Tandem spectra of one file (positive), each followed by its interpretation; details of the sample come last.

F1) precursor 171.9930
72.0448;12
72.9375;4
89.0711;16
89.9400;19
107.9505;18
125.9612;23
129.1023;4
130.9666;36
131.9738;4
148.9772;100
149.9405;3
Reads as inorganic or metal-containing ion. RT 39 s.

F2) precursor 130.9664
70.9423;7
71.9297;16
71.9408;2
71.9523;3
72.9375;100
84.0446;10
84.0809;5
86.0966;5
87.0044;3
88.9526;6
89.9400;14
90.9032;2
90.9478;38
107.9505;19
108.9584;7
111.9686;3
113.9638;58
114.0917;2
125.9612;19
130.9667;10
Reads as inorganic or metal-containing ion. RT 41 s.

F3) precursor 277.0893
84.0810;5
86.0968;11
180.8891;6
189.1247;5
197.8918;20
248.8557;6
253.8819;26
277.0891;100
By mass alone: 86.0968 C5H12N+, 84.0810 C5H10N+. RT 44 s.

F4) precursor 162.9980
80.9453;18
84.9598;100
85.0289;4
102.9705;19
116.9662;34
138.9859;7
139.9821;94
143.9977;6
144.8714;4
Reads as inorganic or metal-containing ion. This scan alone may not settle the call. RT 48 s.

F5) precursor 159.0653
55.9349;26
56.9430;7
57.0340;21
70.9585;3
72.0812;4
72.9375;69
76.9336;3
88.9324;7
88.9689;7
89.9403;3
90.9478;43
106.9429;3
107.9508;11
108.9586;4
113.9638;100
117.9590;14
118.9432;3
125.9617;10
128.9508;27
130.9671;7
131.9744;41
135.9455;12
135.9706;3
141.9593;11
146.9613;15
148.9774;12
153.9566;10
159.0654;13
Tentative composition C7H11O4+. This spectrum alone may not be enough to confirm it. Much of the strong signal is not assigned to this ion. RT 49 s.

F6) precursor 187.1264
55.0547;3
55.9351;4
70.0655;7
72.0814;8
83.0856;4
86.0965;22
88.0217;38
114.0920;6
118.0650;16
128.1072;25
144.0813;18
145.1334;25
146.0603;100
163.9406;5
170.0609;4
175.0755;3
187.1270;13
Tentative composition C9H19N2S+. This scan alone may not settle the call. Much of the strong signal is not assigned to this ion. RT 51 s.

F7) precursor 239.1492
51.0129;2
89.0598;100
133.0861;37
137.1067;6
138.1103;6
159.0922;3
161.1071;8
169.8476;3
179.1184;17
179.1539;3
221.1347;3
Tentatively pentaethylene glycol, OCCOCCOCCOCCOCCO (C10H22O6, [M+H]+). RT 52 s.
Annotated peaks: 133.0861 C6H13O3+ | 89.0598 C4H9O2+
Structure candidates for C10H22O6 [M+H]+, most likely first: pentaethylene glycol, OCCOCCOCCOCCOCCO, p=66% | none of these, p=34%

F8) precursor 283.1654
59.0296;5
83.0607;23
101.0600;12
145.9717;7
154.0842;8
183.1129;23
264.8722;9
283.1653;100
Tentative composition C14H23N2O4+. Another ion of the same compound would help confirm this. RT 54 s.
Annotated peaks: 283.1653 precursor | 183.1129 C9H15N2O2+ | 101.0600 C5H9O2+ | 83.0607 C4H7N2+

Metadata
Source: Rattus norvegicus
Instrument: Q Exactive
Preparation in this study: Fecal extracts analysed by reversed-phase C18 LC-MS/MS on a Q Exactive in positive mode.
Setting: chronic disruption of rhythms
Treatment: control diet
Material: feces
Dataset: ONR Primary - Rat - fecal
